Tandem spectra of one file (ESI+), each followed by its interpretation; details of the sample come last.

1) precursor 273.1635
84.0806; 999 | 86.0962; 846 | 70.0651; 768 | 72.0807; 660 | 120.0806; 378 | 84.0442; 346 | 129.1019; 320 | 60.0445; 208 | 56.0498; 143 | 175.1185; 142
Low-mass fragments fit 129.1019 C6H13N2O+, 86.0962 C5H12N+, 84.0806 C5H10N+, 84.0442 C4H6NO+, 72.0807 C4H10N+, 70.0651 C4H8N+, 60.0445 C2H6NO+, 56.0498 C3H6N+. Often a marker: 86.0962 (leucine or isoleucine immonium), 84.0806 (lysine or pipecolate immonium), 84.0442 (glutamate or glutamine fragment); isomers are possible. RT 0.9 min.

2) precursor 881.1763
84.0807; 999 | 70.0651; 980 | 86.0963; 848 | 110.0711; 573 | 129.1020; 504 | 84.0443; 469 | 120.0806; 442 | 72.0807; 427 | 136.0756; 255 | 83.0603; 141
Low-mass fragments fit 136.0756 C8H10NO+, 129.1020 C6H13N2O+, 120.0806 C8H10N+, 110.0711 C5H8N3+, 86.0963 C5H12N+, 84.0807 C5H10N+, 84.0443 C4H6NO+, 83.0603 C4H7N2+, 72.0807 C4H10N+, 70.0651 C4H8N+. Often a marker: 136.0756 (tyrosine immonium), 120.0806 (phenylalanine immonium), 110.0711 (histidine immonium); isomers are possible. RT 6.0 min.

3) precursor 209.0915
163.0974; 999 | 70.0650; 907 (C4H8N+) | 181.0959; 549 (C9H13N2O2+ loss of CO) | 164.0159; 544 | 84.0442; 490 (C4H6NO+) | 122.0709; 425 | 110.0711; 374 | 164.0819; 358 | 117.9591; 345 | 97.0758; 290 (C5H9N2+)
Tentative composition C10H13N2O3+. Confidence 0.58. RT 4.5 min.

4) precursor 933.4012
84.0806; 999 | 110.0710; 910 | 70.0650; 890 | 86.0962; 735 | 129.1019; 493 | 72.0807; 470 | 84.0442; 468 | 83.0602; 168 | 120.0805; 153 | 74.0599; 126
Low-mass fragments fit 129.1019 C6H13N2O+, 120.0805 C8H10N+, 110.0710 C5H8N3+, 86.0962 C5H12N+, 84.0806 C5H10N+, 84.0442 C4H6NO+, 83.0602 C4H7N2+, 74.0599 C3H8NO+, 72.0807 C4H10N+, 70.0650 C4H8N+. Often a marker: 120.0805 (phenylalanine immonium), 110.0710 (histidine immonium), 86.0962 (leucine or isoleucine immonium); isomers are possible. RT 2.5 min.

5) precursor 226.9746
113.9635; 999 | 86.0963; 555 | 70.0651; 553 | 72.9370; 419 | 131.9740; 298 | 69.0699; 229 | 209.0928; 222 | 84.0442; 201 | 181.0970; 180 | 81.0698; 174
Unknown. RT 6.7 min.

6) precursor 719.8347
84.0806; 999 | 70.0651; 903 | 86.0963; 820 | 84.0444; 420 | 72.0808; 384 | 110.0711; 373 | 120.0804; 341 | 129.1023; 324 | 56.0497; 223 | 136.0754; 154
Low-mass fragments fit 136.0754 C8H10NO+, 129.1023 C6H13N2O+, 120.0804 C8H10N+, 110.0711 C5H8N3+, 86.0963 C5H12N+, 84.0806 C5H10N+, 84.0444 C4H6NO+, 72.0808 C4H10N+, 70.0651 C4H8N+, 56.0497 C3H6N+. Often a marker: 136.0754 (tyrosine immonium), 120.0804 (phenylalanine immonium), 110.0711 (histidine immonium); isomers are possible. RT 6.1 min.

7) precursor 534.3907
104.1068; 999 (C5H14NO+) | 86.0962; 285 (C5H12N+) | 534.3906; 218 (C28H57NO6P+ (precursor)) | 124.9996; 163 (C2H6O4P+) | 184.0730; 154 (C5H15NO4P+) | 60.0809; 124 (C3H10N+) | 71.0729; 44 | 98.9840; 27 | 463.2689; 17 | 126.0216; 17
Probably LPC O-20:2, C28H56NO6P, as [M+H]+. Confidence 0.84. RT 3.0 min.

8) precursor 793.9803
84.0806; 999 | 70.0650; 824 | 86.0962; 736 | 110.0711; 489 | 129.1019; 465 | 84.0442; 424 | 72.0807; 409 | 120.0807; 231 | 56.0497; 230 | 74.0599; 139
Low-mass fragments fit 129.1019 C6H13N2O+, 120.0807 C8H10N+, 110.0711 C5H8N3+, 86.0962 C5H12N+, 84.0806 C5H10N+, 84.0442 C4H6NO+, 74.0599 C3H8NO+, 72.0807 C4H10N+, 70.0650 C4H8N+, 56.0497 C3H6N+. Often a marker: 120.0807 (phenylalanine immonium), 110.0711 (histidine immonium), 86.0962 (leucine or isoleucine immonium); isomers are possible. RT 6.2 min.

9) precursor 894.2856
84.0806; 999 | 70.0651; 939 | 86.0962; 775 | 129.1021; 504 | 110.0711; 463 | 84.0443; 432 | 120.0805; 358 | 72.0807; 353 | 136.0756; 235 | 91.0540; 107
Low-mass fragments fit 136.0756 C8H10NO+, 129.1021 C6H13N2O+, 120.0805 C8H10N+, 110.0711 C5H8N3+, 91.0540 C7H7+, 86.0962 C5H12N+, 84.0806 C5H10N+, 84.0443 C4H6NO+, 72.0807 C4H10N+, 70.0651 C4H8N+. Often a marker: 136.0756 (tyrosine immonium), 120.0805 (phenylalanine immonium), 110.0711 (histidine immonium); isomers are possible. RT 6.0 min.

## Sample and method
Source: Mus musculus
Acquired on: Q Exactive
Method: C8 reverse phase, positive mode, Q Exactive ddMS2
Material: small intestine tissue
Time: 12 days post infection
Health: Chagas disease
Setting: ileum
Treatment: Trypanosoma cruzi infection
Distance from anus: 15 cm
Study: Mice GIMap Small-Intestine Positive
